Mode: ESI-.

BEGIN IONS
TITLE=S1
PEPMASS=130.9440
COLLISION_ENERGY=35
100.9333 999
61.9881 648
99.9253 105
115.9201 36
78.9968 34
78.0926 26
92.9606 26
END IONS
Reads as inorganic or metal-containing ion. Elutes at 12.5 min.

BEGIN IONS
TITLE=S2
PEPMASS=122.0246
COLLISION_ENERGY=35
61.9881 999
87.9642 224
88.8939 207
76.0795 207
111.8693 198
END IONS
Ion formula C6H4NO2-; adduct and structure open. This scan alone may not settle the call. Some main peaks are unassigned, so the spectrum may be mixed. Elutes at 12.5 min.

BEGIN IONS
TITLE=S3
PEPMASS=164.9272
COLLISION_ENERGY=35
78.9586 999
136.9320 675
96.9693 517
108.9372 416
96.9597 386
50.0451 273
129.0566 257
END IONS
Reads as inorganic or metal-containing ion. Elutes at 12.5 min.

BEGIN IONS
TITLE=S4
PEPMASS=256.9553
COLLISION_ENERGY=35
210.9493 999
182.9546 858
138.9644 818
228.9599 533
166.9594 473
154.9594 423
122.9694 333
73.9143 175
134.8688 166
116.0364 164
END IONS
Reads as inorganic or metal-containing ion. Elutes at 12.5 min.

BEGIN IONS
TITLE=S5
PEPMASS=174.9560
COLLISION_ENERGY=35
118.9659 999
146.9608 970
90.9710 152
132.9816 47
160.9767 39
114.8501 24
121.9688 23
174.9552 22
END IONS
Reads as calcium adduct ion (CaC3H3O6-). Elutes at 12.6 min.

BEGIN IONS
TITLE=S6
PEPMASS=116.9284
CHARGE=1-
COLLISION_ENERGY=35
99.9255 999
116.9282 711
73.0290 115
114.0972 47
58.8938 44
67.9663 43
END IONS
Reads as inorganic or metal-containing ion. Elutes at 12.6 min.

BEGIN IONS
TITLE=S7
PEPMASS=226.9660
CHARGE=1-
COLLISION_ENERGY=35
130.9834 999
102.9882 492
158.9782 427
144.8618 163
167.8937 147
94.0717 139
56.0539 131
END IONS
Reads as inorganic or metal-containing ion. This scan alone may not settle the call. Elutes at 12.6 min.

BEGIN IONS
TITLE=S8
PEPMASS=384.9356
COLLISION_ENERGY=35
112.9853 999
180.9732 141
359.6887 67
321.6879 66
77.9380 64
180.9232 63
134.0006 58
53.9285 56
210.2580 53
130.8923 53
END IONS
Reads as inorganic or metal-containing ion. Elutes at 12.6 min.

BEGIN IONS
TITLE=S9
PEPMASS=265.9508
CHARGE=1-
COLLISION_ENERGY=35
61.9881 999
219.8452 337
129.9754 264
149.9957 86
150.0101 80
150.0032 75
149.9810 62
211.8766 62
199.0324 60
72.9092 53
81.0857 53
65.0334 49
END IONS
Reads as salt cluster ion (C3H3NO9Na3-). Elutes at 12.6 min.

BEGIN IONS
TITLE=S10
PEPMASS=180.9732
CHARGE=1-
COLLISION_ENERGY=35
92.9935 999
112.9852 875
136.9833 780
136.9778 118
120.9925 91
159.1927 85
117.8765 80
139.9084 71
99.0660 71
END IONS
Likely Trifluoroacetic acid, O=C(O)C(F)(F)F (C2HF3O2, [M-H+HCOONa]-). This ion alone may not settle the call. Elutes at 12.6 min.
Fragment ions: 136.9833 = C2HF3NaO2- loss of CO2; 112.9852 = C2F3O2- loss of CHNaO2

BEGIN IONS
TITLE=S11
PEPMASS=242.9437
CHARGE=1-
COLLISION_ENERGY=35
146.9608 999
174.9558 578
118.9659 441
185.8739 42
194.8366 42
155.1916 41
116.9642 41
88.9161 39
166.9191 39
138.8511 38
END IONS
Reads as inorganic or metal-containing ion. This scan alone may not settle the call. Elutes at 12.6 min.

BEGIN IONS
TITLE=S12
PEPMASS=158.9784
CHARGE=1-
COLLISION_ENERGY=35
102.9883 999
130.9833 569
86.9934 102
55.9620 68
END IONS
Reads as magnesium adduct ion (MgC3H3O6-). Elutes at 12.6 min.

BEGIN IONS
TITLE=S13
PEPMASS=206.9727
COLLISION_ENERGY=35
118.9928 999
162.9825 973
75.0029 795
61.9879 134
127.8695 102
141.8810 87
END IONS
Reads as inorganic or metal-containing ion. This scan alone may not settle the call. Elutes at 12.6 min.

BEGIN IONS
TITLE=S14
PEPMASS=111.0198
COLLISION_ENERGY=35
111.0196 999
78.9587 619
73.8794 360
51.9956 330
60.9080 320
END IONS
Reads as inorganic or metal-containing ion. Elutes at 12.6 min.

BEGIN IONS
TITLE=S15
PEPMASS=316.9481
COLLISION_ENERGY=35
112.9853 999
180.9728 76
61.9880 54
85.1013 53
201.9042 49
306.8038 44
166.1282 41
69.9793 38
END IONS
Reads as inorganic or metal-containing ion. Elutes at 12.6 min.

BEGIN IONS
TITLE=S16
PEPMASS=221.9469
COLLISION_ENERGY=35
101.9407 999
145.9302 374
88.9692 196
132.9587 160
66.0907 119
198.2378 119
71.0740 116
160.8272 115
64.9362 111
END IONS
Reads as inorganic or metal-containing ion. Elutes at 12.6 min.

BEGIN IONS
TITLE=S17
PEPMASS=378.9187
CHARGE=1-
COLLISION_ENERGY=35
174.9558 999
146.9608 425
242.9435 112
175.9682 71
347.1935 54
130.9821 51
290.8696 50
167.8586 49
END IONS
Reads as inorganic or metal-containing ion. Elutes at 12.6 min.

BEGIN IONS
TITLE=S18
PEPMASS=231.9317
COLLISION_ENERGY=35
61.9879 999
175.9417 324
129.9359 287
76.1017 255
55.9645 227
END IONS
Reads as inorganic or metal-containing ion. Elutes at 12.6 min.

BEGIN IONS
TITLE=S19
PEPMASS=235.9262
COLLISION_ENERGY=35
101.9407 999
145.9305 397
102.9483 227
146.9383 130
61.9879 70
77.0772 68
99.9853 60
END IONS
Reads as inorganic or metal-containing ion. Elutes at 12.6 min.

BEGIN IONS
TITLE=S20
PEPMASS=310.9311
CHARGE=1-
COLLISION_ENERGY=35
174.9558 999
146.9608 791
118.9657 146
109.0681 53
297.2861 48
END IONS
Reads as inorganic or metal-containing ion. Elutes at 12.6 min.

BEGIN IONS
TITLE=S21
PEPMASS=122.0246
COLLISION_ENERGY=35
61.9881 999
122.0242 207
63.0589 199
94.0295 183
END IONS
Best ion formula, uncertain: C6H4NO2-. This scan alone may not settle the call. Some main peaks are unassigned, so the spectrum may be mixed. Elutes at 12.6 min.

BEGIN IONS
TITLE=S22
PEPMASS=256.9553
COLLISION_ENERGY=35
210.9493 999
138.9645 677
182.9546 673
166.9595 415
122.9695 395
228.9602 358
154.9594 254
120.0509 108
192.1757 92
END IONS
Reads as inorganic or metal-containing ion. Elutes at 12.6 min.

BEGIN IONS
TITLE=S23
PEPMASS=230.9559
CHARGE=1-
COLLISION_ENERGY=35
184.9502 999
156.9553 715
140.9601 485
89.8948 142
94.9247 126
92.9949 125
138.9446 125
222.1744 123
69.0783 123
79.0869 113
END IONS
Reads as inorganic or metal-containing ion. This scan alone may not settle the call. Elutes at 12.6 min.

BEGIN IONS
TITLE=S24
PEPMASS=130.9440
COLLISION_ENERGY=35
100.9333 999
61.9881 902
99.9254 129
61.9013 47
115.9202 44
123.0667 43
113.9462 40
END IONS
Reads as inorganic or metal-containing ion. Elutes at 12.6 min.

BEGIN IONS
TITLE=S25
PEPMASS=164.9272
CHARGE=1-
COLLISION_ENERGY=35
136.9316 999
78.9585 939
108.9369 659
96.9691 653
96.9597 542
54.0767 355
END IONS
Reads as inorganic or metal-containing ion. Elutes at 12.6 min.

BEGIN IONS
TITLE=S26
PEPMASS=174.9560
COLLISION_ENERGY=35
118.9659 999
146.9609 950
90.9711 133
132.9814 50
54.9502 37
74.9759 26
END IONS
Reads as calcium adduct ion (CaC3H3O6-). Elutes at 12.6 min.

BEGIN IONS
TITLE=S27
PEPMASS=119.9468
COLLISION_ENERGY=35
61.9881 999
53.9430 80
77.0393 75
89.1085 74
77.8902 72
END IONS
Formula: undetermined. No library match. Elutes at 12.7 min.

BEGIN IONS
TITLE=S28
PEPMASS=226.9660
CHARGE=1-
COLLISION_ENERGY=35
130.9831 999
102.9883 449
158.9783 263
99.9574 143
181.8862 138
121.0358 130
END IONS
Reads as inorganic or metal-containing ion. This scan alone may not settle the call. Elutes at 12.7 min.

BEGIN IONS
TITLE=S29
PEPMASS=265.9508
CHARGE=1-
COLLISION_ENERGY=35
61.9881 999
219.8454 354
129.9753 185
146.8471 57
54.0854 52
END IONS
Reads as salt cluster ion (C3H3NO9Na3-). Elutes at 12.7 min.

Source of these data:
Species: Vibrio cholerae
Acquired on: Thermo Fusion Orbitrap
Strain: N16961 background
Material: bacterial cells
Method: rp neg
Run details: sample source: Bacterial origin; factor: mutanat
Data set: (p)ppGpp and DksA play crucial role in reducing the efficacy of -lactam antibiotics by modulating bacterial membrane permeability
